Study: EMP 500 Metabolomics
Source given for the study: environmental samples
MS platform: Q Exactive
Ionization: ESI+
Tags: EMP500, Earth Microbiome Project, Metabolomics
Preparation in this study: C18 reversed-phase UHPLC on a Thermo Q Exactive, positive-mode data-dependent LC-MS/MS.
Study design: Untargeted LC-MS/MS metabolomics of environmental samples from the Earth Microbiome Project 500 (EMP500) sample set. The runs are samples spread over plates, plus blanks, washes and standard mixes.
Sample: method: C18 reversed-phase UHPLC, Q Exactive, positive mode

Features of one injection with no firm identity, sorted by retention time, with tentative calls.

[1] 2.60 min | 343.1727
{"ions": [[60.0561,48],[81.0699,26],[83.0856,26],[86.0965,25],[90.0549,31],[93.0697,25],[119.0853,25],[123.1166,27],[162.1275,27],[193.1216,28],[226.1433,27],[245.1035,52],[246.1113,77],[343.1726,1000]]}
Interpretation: Fragments with one fitting formula: 162.1275 C11H16N+, 123.1166 C9H15+, 119.0853 C9H11+, 93.0697 C7H9+, 90.0549 C3H8NO2+, 86.0965 C5H12N+, 83.0856 C6H11+, 81.0699 C6H9+. Often a marker: 86.0965 (leucine or isoleucine immonium); isomers are possible. No formula scored well. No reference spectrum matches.

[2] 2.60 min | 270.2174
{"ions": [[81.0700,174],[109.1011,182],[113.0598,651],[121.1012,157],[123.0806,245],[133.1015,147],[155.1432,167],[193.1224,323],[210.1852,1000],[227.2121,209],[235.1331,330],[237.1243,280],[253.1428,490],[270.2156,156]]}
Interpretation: Losses from the precursor: HNCO to 227.2121. Ion C14H28N3O2+, likely [M+H]+ of C14H27N3O2; structure open. A better scan would help confirm this.

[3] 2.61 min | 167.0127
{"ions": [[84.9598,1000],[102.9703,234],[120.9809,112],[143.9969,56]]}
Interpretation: Reads as calcium adduct ion (CaC5H7N2O2+).

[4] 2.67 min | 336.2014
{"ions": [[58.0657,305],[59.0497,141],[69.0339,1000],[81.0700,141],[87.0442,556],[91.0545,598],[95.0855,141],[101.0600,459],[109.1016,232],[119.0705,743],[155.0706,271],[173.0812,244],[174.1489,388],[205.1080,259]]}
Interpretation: Losses from the precursor: C6H10O5 to 174.1489. Ion formula probably C15H30NO7+.

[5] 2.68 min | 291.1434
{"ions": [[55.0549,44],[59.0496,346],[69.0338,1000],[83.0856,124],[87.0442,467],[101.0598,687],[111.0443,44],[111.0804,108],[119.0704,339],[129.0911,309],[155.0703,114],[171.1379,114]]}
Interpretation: Losses from the precursor: C6H10O5 to 129.0911, C6H12O6 to 111.0804. Peaks explained: 129.0911 C7H13O2+, 119.0704 C5H11O3+, 101.0598 C5H9O2+, 87.0442 C4H7O2+, 69.0338 C4H5O+, 59.0496 C3H7O+. Tentatively COC(=O)CC(C)OC(=O)CC(C)OC(=O)CC(C)O (C13H22O7, [M+H]+). Class: Carboxylic acids and derivatives.
Candidates for C13H22O7 [M+H]+, with the chance of each: COC(=O)CC(C)OC(=O)CC(C)OC(=O)CC(C)O (0.51); 3-[3-(4-hydroxybutanoyloxy)pentanoyloxy]butanoic acid, CCC(CC(=O)OC(C)CC(=O)O)OC(=O)CCCO (0.04); something else (0.45)

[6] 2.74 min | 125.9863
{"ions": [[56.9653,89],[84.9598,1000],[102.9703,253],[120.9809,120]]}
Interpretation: Reads as calcium adduct ion (CaC3H4NO2+).

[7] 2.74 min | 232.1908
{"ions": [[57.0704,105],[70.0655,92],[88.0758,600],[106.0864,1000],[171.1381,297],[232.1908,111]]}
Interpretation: [M+H]+ of C12H25NO3, probably N,N-bis(2-hydroxyethyl)octanamide, CCCCCCCC(=O)N(CCO)CCO.
Candidates for C12H25NO3 [M+H]+, with the chance of each: N,N-bis(2-hydroxyethyl)octanamide, CCCCCCCC(=O)N(CCO)CCO (0.78); something else (0.22)

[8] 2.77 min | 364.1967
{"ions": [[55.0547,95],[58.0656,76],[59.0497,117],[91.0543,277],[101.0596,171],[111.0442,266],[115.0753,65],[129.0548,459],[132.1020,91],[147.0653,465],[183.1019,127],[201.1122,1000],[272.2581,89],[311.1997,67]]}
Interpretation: Assigned ions: 201.1122 C10H17O4+, 147.0653 C6H11O4+. Tentatively 6-[4-(5-carboxypentanoyloxy)butoxy]-6-oxohexanoic acid, O=C(O)CCCCC(=O)OCCCCOC(=O)CCCCC(=O)O (C16H26O8, [M+NH4]+).
Candidates for C16H26O8 [M+NH4]+, with the chance of each: 6-[4-(5-carboxypentanoyloxy)butoxy]-6-oxohexanoic acid, O=C(O)CCCCC(=O)OCCCCOC(=O)CCCCC(=O)O (0.59); 6-[3-(5-carboxypentanoyloxy)butoxy]-6-oxohexanoic acid, CC(CCOC(=O)CCCCC(=O)O)OC(=O)CCCCC(=O)O (0.15); something else (0.26)

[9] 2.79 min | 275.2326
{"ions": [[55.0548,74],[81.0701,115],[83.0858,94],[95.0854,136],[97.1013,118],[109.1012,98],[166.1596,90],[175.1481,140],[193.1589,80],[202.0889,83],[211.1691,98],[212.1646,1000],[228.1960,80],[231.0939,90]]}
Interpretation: Fragments with one fitting formula: 109.1012 C8H13+, 97.1013 C7H13+, 95.0854 C7H11+, 83.0858 C6H11+, 55.0548 C4H7+. Tentative formulas, best first: C14H31N2O3+ 0.40. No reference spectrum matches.

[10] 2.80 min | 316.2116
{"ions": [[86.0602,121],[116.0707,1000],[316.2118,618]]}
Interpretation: Ion formula probably C16H30NO5+.

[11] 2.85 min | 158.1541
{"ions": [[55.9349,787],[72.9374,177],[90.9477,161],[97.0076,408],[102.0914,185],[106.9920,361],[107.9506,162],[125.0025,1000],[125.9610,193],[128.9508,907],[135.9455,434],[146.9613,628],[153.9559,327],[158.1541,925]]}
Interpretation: Losses from the precursor: C4H8 to 102.0914. Composition C9H20NO+; not identified further. A better scan would help confirm this. Much of the strong signal is not assigned to this ion.

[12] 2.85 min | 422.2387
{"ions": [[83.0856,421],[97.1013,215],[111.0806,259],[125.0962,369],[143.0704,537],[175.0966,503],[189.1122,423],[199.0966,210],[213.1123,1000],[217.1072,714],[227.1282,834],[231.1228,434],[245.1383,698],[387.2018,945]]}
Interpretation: Losses from the precursor: H2O + NH3 to 387.2018. Ion formula probably C19H36NO9+.

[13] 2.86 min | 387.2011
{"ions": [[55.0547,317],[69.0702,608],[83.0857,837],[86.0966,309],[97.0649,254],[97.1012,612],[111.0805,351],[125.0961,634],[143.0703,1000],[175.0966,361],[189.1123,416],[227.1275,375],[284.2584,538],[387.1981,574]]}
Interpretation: Fragments with one fitting formula: 143.0703 C7H11O3+, 125.0961 C8H13O+, 111.0805 C7H11O+, 97.1012 C7H13+, 86.0966 C5H12N+, 83.0857 C6H11+, 69.0702 C5H9+, 55.0547 C4H7+. Often a marker: 86.0966 (leucine or isoleucine immonium); isomers are possible. No formula scored well. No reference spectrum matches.

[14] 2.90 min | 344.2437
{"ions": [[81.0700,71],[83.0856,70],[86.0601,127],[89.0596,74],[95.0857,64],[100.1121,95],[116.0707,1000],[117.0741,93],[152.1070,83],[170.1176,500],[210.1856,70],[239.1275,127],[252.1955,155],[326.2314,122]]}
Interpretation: Ion C18H34NO5+, likely [M+H]+ of C18H33NO5; structure open.

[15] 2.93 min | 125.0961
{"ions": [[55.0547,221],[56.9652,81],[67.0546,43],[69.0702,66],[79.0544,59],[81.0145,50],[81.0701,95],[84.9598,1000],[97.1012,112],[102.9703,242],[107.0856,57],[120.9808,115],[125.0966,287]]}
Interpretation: Losses from the precursor: CO to 97.1012. Ion formula probably C8H13O+. Possibly formed in the source. Much of the strong signal is not assigned to this ion.

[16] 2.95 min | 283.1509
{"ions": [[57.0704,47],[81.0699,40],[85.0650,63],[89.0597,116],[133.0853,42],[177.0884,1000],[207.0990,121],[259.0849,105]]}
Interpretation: Ion formula probably C13H24NaO5+. This ion alone may not settle the call.

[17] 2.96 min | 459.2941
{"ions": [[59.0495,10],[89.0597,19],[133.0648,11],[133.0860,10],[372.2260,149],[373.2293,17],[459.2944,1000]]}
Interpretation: Ion C23H40N4NaO4+, likely [M+Na]+ of C23H40N4O4; structure open.
Candidates for C23H40N4O4 [M+Na]+, with the chance of each: CC1=CC(CNC(=O)N2CCOCC2)C(C(C)C)CC1CC(=O)N1CC[N+](C)([O-])CC1 (in silico) (0.17); CCC(C)(C)C1CCC2(CC1)NC(=O)N(CC(=O)NCC(C)(C)N1CCOCC1)C2=O (0.03); something else (0.80)

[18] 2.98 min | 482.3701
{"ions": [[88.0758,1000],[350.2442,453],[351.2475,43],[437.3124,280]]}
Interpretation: Losses from the precursor: C2H7N to 437.3124. Fragments with one fitting formula: 88.0758 C4H10NO+. Tentative formulas, best first: C24H52NO8+ 0.22. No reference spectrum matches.

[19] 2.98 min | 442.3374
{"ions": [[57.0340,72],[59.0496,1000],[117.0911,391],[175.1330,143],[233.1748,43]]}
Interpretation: [M+NH4]+ of C21H44O8, probably PPG (7), CC(O)COC(C)COC(C)COC(C)COC(C)COC(C)COC(C)CO.
Candidates for C21H44O8 [M+NH4]+, with the chance of each: PPG (7), CC(O)COC(C)COC(C)COC(C)COC(C)COC(C)COC(C)CO (0.86); CC(O)COCC(C)OCC(C)OCC(C)OCC(C)OCC(C)OCC(C)O (0.03); something else (0.11)

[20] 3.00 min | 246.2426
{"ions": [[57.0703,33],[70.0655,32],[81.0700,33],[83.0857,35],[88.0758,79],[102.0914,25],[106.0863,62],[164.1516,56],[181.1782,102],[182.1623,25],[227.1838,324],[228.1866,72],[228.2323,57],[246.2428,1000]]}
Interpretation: Losses from the precursor: H2O to 228.2323. Composition C14H32NO2+; not identified further. A better scan would help confirm this.

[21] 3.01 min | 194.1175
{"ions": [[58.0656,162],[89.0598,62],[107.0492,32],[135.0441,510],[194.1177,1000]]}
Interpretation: Losses from the precursor: C3H9N to 135.0441. Ion C11H16NO2+, likely [M]+ of C11H16NO2; structure open.
Candidates for C11H16NO2 [M]+, with the chance of each: (4-carboxyphenyl)methyl-trimethylazanium, C[N+](C)(C)Cc1ccc(C(=O)O)cc1 (0.57); (3-carboxyphenyl)methyl-trimethylazanium, C[N+](C)(C)Cc1cccc(C(=O)O)c1 (0.06); something else (0.37)

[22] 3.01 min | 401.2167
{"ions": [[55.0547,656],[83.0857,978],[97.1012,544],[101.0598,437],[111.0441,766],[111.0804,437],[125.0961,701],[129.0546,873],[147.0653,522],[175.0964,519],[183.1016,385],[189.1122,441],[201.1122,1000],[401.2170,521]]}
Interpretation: The ion at 201.1122 would be the monomer if this is a proton-bound dimer. Fragments with one fitting formula: 129.0546 C6H9O3+, 125.0961 C8H13O+, 111.0441 C6H7O2+, 101.0598 C5H9O2+, 97.1012 C7H13+, 83.0857 C6H11+, 55.0547 C4H7+. No formula scored well. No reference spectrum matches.

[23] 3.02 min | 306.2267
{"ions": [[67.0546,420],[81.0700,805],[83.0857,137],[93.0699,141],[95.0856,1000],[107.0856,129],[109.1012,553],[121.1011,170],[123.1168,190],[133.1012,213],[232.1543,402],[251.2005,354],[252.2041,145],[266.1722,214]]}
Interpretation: Ion formula probably C15H32NO5+. This ion alone may not settle the call.

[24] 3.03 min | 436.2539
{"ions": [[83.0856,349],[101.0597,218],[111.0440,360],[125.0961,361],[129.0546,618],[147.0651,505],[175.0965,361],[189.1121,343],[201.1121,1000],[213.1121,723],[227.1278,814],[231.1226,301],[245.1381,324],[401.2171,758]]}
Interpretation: Losses from the precursor: H2O + NH3 to 401.2171. Ion formula probably C20H38NO9+.

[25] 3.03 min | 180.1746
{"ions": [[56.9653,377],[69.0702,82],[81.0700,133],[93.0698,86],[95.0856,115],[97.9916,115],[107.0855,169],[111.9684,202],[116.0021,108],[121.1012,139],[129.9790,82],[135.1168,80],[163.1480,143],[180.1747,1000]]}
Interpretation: Losses from the precursor: NH3 to 163.1480, C2H7N to 135.1168, C3H9N to 121.1012. Composition C12H22N+; not identified further. Possibly formed in the source.

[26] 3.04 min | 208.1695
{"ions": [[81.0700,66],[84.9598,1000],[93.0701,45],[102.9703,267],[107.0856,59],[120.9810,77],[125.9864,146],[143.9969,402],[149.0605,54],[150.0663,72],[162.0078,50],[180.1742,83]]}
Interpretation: Composition C13H22NO+; not identified further. This ion alone may not settle the call. Much of the strong signal is not assigned to this ion.

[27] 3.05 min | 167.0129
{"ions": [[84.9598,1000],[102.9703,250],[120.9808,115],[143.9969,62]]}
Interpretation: Reads as inorganic or metal-containing ion.

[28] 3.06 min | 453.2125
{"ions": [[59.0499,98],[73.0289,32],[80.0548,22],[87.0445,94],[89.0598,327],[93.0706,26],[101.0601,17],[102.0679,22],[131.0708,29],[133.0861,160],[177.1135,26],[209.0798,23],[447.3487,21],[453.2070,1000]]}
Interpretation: Tentative formulas, best first: C24H29N4O5+ 0.61. If right, neutral C24H28N4O5, [M+H]+. Assuming C24H29N4O5+: main product ions: 131.0708 C6H11O3+, 101.0601 C5H9O2+, 93.0706 C7H9+, 87.0445 C4H7O2+, 73.0289 C3H5O2+, 59.0499 C3H7O+. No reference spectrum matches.

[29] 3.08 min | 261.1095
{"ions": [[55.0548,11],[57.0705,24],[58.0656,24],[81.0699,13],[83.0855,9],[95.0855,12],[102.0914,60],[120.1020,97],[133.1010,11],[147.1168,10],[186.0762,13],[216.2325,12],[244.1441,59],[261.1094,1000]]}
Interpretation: Ion formula probably C13H18NaO4+. A better scan would help confirm this.
